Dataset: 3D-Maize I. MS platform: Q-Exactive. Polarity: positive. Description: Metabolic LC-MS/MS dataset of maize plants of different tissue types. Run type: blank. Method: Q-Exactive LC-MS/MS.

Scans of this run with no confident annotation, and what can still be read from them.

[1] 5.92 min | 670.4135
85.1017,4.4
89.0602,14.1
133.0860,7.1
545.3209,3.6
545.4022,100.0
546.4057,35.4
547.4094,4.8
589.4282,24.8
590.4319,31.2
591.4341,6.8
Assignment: Small ions: 133.0860 C6H13O3+, 89.0602 C4H9O2+.

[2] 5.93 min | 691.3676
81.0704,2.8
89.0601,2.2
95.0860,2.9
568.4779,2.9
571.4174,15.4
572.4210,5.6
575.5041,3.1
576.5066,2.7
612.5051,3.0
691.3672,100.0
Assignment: Small ions: 95.0860 C7H11+, 89.0601 C4H9O2+, 81.0704 C6H9+.

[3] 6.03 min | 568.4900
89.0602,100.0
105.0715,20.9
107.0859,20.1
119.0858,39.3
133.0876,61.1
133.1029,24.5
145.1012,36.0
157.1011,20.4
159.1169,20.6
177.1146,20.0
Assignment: Small ions: 159.1169 C12H15+, 157.1011 C12H13+, 145.1012 C11H13+, 119.0858 C9H11+, 107.0859 C8H11+, 89.0602 C4H9O2+. Possible markers: 89.0602 (polyethylene glycol unit).

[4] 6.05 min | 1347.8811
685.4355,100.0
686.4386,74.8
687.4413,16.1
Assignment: The ion is C84H126NaO8P2+. Another ion of the same compound would help confirm this. Much of the strong signal is not assigned to this ion.

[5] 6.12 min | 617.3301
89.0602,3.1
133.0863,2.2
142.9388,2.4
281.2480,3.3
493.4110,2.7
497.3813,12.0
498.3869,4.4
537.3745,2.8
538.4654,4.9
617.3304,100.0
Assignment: Ion formula probably C30H45N6O8+. The call may need more than this one scan.

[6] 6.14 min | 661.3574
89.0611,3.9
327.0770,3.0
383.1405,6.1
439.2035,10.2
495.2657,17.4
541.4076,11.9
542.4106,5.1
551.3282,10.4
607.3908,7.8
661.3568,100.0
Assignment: Ion formula probably C36H53O11+. The call may need more than this one scan.

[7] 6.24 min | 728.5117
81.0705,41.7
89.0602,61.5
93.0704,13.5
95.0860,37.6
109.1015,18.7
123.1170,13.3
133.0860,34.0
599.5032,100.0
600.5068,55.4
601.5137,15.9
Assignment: Small ions: 133.0860 C6H13O3+, 123.1170 C9H15+, 109.1015 C8H13+, 95.0860 C7H11+, 93.0704 C7H9+, 89.0602 C4H9O2+, 81.0705 C6H9+. Possible markers: 133.0860 (polyethylene glycol unit), 89.0602 (polyethylene glycol unit).

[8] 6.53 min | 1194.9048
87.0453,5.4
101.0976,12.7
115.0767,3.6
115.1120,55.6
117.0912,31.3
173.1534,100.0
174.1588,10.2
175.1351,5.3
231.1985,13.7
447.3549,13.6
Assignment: Small ions: 117.0912 C6H13O2+, 115.1120 C7H15O+.

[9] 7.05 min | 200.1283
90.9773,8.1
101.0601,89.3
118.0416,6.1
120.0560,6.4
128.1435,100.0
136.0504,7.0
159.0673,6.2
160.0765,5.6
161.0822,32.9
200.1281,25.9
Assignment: Ion formula probably C10H18NO3+. (p = 0.51).
Assigned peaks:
101.0601: C5H9O2+ (loss of C5H9NO)
128.1435: C8H18N+ (loss of C2O3)
200.1281: C10H18NO3+ precursor

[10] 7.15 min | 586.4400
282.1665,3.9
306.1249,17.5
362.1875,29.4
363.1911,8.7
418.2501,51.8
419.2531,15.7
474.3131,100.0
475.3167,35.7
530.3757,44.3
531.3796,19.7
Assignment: Ion C36H61NO3P+, likely [M+H]+ of C36H60NO3P; structure open.

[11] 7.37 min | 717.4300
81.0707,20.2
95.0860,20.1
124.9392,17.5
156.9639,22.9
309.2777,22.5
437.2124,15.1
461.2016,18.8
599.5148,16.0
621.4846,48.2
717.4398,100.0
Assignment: Small ions: 95.0860 C7H11+, 81.0707 C6H9+.

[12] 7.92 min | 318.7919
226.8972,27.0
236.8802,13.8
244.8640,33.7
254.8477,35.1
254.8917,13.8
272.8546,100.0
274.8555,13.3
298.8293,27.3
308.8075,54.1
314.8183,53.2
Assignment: Likely inorganic or metal-containing ion. (p = 0.80)
